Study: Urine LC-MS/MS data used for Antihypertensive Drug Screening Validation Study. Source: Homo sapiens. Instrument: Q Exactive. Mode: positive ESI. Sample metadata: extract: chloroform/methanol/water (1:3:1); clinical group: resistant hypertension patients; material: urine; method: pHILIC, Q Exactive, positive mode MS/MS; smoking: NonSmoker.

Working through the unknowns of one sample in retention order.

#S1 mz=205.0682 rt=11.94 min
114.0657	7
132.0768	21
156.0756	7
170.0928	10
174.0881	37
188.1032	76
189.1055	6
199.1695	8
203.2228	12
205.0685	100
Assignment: Low-mass fragments fit 114.0657 C4H8N3O+.

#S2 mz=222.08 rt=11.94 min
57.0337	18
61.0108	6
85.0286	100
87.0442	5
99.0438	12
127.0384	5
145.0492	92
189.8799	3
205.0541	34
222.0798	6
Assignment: Low-mass fragments fit 99.0438 C5H7O2+, 85.0286 C4H5O2+, 57.0337 C3H5O+.

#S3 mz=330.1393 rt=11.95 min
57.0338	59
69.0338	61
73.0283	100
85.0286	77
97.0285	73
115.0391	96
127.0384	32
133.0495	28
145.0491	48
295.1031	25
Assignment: Low-mass fragments fit 133.0495 C5H9O4+, 115.0391 C5H7O3+, 97.0285 C5H5O2+, 85.0286 C4H5O2+, 73.0283 C3H5O2+, 69.0338 C4H5O+, 57.0338 C3H5O+.

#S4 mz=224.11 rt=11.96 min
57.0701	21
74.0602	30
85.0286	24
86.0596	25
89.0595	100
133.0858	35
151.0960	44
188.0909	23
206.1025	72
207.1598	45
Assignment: Low-mass fragments fit 86.0596 C4H8NO+, 74.0602 C3H8NO+, 57.0701 C4H9+.

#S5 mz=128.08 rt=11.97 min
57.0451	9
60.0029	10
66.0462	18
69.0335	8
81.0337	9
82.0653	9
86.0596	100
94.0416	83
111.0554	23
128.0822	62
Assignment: Low-mass fragments fit 111.0554 C5H7N2O+, 86.0596 C4H8NO+, 81.0337 C5H5O+, 69.0335 C4H5O+.

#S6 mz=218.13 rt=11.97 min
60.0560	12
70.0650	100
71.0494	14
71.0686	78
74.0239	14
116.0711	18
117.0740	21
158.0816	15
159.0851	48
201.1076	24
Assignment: Low-mass fragments fit 71.0494 C4H7O+, 70.0650 C4H8N+.

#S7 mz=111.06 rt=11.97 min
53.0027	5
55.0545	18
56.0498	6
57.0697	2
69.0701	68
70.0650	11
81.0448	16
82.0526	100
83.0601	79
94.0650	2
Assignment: No annotation.

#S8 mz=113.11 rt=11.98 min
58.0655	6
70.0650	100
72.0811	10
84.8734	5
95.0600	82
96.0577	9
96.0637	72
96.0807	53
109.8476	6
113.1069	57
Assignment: Not annotated.

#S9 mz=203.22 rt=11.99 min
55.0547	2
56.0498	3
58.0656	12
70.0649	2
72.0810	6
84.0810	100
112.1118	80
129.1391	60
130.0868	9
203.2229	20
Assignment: Unknown.

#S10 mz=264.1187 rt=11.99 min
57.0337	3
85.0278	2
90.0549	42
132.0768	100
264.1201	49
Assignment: Low-mass fragments fit 90.0549 C3H8NO2+.

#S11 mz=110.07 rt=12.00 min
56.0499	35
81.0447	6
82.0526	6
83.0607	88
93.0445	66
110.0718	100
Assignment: Low-mass fragments fit 93.0445 C5H5N2+, 83.0607 C4H7N2+, 81.0447 C4H5N2+, 56.0499 C3H6N+.

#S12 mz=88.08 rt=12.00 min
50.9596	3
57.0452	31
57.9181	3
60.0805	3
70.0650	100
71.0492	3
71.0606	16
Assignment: Not annotated.

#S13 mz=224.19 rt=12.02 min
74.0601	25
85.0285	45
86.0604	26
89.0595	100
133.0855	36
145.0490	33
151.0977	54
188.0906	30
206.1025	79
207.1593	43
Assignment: No annotation.

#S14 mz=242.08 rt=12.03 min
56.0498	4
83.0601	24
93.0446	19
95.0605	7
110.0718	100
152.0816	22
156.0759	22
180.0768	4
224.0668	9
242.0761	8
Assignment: Low-mass fragments fit 152.0816 C7H10N3O+, 110.0718 C5H8N3+, 95.0605 C5H7N2+, 93.0446 C5H5N2+, 83.0601 C4H7N2+.

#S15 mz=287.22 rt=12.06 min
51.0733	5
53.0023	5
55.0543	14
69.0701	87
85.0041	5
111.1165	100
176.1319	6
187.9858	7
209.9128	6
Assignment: Low-mass fragments fit 111.1165 C8H15+, 69.0701 C5H9+, 55.0543 C4H7+.
